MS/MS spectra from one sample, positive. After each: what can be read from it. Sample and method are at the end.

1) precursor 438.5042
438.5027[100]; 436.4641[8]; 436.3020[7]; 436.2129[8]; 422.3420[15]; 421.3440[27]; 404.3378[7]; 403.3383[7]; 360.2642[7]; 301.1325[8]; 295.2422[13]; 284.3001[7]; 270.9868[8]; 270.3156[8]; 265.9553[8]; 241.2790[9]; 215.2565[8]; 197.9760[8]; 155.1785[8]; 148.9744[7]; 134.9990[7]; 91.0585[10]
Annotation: Tentative composition C30H64N+. A better scan would help confirm this. Retention time: 14.3 min.

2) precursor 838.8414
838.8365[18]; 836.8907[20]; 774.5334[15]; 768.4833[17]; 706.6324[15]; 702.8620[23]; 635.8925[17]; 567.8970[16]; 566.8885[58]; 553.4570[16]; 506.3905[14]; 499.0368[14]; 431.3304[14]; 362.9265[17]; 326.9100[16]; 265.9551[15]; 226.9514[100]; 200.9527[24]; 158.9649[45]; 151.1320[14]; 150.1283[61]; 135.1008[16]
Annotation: Small ions: 150.1283 C10H16N+, 135.1008 C6H15O3+. Retention time: 14.5 min.

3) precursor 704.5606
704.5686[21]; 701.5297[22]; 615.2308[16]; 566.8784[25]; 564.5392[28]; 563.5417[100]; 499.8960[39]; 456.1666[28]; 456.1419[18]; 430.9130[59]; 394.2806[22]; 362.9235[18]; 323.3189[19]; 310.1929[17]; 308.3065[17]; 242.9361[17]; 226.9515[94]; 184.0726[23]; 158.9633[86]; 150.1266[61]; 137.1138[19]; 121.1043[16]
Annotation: Tentative composition C39H79NO7P+. Much of the strong signal is not assigned to this ion. Retention time: 14.5 min.

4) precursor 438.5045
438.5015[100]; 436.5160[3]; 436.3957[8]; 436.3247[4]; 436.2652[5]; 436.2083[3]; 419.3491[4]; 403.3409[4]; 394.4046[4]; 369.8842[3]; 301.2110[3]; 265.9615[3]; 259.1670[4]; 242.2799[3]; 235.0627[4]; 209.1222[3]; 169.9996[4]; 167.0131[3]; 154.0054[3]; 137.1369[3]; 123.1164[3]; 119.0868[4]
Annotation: Tentative composition C30H64N+. A better scan would help confirm this. Retention time: 14.3 min.

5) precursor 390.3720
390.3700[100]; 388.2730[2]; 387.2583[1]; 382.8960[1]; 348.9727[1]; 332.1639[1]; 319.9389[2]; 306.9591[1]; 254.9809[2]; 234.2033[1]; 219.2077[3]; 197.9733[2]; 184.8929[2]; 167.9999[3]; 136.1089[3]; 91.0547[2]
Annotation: Tentative composition C24H49NNaO+. Another ion of the same compound would help confirm this. Retention time: 14.2 min.

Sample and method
Source given for the study: mixed oral bacterial isolates
MS platform: maXis
Material: biofilm extract
Dataset: LCMS data from oral isolates during in vitro metabolism of sugar and lactate
